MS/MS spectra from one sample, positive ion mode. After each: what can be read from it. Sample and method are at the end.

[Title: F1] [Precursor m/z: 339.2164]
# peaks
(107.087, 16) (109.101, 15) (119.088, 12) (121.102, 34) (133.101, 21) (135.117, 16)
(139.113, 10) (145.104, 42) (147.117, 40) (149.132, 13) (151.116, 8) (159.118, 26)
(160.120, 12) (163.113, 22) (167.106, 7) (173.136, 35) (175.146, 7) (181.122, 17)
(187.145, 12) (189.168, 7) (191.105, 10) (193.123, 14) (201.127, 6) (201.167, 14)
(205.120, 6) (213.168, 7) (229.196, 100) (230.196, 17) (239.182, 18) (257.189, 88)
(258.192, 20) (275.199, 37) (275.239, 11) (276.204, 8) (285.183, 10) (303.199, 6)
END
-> Likely formula C19H30O5 ([M+H]+, ion C19H31O5+). Retention 276 s.

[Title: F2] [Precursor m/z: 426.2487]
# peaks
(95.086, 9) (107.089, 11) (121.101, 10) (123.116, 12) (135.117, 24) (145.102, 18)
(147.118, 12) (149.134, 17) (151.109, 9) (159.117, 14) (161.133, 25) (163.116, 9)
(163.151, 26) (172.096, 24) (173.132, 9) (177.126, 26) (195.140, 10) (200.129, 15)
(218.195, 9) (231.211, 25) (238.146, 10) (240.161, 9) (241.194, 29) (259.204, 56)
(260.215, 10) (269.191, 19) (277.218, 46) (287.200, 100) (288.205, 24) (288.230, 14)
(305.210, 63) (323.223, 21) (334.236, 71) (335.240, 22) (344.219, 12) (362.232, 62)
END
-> Main product ions: 362.232 C21H32NO4+, 287.200 C19H27O2+. Likely formula C22H35NO7 ([M+H]+, ion C22H36NO7+). Retention 266 s.

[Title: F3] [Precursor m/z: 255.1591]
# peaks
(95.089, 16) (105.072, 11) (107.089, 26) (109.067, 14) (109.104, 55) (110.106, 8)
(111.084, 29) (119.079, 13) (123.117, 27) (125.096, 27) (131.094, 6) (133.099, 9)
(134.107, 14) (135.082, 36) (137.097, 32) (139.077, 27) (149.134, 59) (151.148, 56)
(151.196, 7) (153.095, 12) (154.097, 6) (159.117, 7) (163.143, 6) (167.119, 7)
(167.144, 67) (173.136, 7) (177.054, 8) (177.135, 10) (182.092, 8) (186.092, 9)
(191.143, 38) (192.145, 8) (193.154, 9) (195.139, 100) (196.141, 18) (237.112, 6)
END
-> Precursor loses C2H4O2 to 195.139, CH2O2 + H2O to 191.143, C5H8O4 to 123.117. Likely formula C14H22O4 ([M+H]+, ion C14H23O4+). Retention 282 s.

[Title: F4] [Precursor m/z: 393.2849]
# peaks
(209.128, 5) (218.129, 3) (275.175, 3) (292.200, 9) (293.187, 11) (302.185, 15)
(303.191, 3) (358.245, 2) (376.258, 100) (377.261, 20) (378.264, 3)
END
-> Tentative composition C21H37N4O3+. This ion alone may not settle the call. Retention 313 s.

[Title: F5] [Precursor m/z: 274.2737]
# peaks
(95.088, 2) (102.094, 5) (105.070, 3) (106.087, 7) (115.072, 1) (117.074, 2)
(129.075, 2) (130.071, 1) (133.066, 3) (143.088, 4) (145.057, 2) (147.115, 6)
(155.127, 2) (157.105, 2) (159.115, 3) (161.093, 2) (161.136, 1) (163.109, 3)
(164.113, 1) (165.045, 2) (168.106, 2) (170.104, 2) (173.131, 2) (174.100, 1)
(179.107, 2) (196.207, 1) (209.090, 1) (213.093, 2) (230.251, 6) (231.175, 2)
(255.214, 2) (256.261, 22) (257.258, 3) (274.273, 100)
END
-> Ion formula C16H36NO2+; adduct and structure open. Retention 295 s.

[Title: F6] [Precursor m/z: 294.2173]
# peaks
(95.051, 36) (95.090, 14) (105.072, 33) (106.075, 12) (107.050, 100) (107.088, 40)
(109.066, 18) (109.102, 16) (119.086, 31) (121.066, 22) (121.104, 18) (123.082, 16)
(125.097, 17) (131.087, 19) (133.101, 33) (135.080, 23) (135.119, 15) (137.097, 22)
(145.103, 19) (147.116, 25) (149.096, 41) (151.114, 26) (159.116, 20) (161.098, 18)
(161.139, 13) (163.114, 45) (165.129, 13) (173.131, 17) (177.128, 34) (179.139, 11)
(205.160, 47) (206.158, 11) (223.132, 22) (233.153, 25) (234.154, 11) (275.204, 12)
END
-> By mass alone: 159.116 C12H15+, 137.097 C9H13O+, 133.101 C10H13+, 125.097 C8H13O+, 121.066 C8H9O+, 119.086 C9H11+, 109.066 C7H9O+, 107.050 C7H7O+. Retention 315 s.

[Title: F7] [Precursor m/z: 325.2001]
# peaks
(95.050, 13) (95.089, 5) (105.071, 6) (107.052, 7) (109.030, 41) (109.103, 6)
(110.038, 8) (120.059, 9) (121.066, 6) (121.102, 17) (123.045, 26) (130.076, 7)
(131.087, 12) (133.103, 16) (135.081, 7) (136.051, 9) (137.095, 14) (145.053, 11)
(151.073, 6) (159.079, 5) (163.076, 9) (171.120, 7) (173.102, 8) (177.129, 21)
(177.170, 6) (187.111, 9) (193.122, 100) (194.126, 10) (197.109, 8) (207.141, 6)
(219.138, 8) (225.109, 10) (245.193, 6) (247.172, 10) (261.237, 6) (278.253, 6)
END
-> Peaks explained: 193.122 C12H17O2+, 177.129 C12H17O+, 123.045 C7H7O2+. Likely formula C18H28O5 ([M+H]+, ion C18H29O5+). Retention 289 s.
Ranked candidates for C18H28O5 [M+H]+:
  CC(C)(C)c1ccc2c(c1)OCCOCCOCCOCCO2: 38%
  CCCCCCC(OC(C)=O)C1CCC2=C(O1)C(O)CCC2=O: 5%
  none of these: 57%

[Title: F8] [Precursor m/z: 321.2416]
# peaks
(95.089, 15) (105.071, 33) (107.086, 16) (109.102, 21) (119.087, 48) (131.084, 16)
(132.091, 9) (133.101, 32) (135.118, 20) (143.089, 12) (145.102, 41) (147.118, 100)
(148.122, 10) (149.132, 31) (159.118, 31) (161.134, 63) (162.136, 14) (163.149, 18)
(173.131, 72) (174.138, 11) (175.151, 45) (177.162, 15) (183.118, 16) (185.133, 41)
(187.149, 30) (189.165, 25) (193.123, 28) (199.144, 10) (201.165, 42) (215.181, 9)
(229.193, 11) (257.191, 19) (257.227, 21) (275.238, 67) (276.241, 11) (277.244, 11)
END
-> Precursor loses CH2O2 to 275.238, CH2O2 + H2O to 257.227. Fragments: 275.238 C19H31O+, 147.118 C11H15+. Likely formula C20H32O3 ([M+H]+, ion C20H33O3+). Retention 277 s.

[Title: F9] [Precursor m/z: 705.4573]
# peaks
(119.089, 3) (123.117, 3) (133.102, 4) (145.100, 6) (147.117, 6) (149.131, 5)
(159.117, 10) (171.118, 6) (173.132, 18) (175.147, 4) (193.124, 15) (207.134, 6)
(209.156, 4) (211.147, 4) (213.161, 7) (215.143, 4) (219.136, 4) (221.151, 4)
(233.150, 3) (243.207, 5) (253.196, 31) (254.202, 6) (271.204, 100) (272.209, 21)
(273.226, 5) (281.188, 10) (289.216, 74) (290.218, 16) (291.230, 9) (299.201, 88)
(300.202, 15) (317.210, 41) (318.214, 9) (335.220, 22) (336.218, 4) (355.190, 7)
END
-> By mass alone: 171.118 C13H15+, 159.117 C12H15+, 147.117 C11H15+. Retention 271 s.

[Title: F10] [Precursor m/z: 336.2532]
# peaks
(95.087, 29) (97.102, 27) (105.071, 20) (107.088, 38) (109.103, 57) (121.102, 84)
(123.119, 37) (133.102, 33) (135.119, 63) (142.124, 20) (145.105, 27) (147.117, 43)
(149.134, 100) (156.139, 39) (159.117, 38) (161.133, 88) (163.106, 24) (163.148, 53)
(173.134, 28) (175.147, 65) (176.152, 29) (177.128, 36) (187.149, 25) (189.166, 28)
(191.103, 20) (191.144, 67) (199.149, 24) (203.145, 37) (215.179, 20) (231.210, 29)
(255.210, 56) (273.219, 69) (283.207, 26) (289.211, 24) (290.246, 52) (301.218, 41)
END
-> Precursor loses H2O + NH3 to 301.218. Peaks explained: 191.144 C13H19O+, 163.148 C12H19+, 161.133 C12H17+, 149.134 C11H17+, 121.102 C9H13+, 109.103 C8H13+. Likely formula C20H33NO3 ([M+H]+, ion C20H34NO3+). Retention 299 s.

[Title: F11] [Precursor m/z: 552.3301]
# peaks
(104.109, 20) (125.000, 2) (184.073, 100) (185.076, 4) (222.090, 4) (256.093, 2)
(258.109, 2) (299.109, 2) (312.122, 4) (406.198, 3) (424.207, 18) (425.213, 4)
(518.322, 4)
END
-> Likely formula C26H50NO9P ([M+H]+, ion C26H51NO9P+). Likely class: Glycerophospholipids. A better scan would help confirm this. Retention 302 s.

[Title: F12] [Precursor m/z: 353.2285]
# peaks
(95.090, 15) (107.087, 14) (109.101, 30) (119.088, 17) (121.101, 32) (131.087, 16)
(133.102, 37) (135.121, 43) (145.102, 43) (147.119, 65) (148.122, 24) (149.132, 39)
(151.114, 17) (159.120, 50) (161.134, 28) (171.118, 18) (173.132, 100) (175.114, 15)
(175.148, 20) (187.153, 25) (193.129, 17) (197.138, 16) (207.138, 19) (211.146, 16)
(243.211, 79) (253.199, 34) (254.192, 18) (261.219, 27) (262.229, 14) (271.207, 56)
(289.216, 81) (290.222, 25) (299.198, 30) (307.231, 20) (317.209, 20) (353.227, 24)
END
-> Precursor loses 2 H2O to 317.209, 3 H2O to 299.198. By mass alone: 171.118 C13H15+, 149.132 C11H17+, 145.102 C11H13+, 133.102 C10H13+, 121.101 C9H13+, 109.101 C8H13+. Retention 287 s.

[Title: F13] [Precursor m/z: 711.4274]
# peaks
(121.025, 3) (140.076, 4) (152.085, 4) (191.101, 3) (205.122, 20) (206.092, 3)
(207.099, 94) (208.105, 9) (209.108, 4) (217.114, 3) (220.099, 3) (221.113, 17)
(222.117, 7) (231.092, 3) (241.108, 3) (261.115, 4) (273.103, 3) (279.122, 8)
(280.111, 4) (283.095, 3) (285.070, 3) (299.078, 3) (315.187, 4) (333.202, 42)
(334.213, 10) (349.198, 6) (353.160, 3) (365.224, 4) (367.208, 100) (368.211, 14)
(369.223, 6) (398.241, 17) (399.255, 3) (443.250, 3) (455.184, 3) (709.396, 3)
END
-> Tentative composition C36H64NaO12+. Retention 318 s.

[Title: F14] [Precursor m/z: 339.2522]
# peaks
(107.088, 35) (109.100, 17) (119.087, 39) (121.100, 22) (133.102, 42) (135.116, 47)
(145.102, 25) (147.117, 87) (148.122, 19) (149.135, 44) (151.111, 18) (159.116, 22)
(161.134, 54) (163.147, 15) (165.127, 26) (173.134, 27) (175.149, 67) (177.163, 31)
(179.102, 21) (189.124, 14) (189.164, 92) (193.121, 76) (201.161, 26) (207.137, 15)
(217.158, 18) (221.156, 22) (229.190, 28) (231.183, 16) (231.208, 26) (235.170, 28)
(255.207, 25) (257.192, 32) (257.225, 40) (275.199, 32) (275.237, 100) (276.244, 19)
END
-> Precursor loses CH2O2 + H2O to 275.237. Fragments: 275.237 C19H31O+, 189.164 C14H21+. Likely formula C20H34O4 ([M+H]+, ion C20H35O4+). Retention 277 s.

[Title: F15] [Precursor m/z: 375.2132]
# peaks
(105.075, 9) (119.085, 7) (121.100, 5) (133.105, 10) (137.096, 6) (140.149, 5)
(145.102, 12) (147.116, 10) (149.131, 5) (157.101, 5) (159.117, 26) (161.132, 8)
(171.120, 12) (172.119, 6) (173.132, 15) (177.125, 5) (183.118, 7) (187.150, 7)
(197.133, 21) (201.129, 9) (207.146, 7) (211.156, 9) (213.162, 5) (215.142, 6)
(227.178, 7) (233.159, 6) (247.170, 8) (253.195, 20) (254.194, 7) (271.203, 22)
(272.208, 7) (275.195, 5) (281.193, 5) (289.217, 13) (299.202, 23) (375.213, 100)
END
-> Precursor loses C6H10O5 to 213.162. Likely formula C20H32O5 ([M+Na]+, ion C20H32NaO5+). Retention 270 s.

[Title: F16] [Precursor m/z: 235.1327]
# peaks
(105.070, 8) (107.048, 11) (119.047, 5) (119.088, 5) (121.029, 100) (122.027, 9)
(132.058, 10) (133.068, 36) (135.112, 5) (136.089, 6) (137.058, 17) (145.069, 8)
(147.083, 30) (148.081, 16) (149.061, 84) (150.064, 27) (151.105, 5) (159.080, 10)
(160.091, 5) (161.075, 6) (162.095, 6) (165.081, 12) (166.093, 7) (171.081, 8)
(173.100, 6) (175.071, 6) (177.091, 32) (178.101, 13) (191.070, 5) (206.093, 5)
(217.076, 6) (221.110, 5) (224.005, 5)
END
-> Likely formula C14H18O3 ([M+H]+, ion C14H19O3+). Retention 301 s.
Ranked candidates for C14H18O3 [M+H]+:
  precocene III, CCOc1cc2c(cc1OC)C=CC(C)(C)O2: 9%
  Alboatrin, Cc1cc(O)cc2c1CC1C(C)COC1(C)O2: 4%
  none of these: 87%

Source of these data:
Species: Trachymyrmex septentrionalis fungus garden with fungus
MS platform: maXis
Sample: extract: dichloromethane-methanol 2:1; method: C18 reverse phase, ESI positive, maXis Q-TOF; strain: JKS1884; material: fungus garden
Study: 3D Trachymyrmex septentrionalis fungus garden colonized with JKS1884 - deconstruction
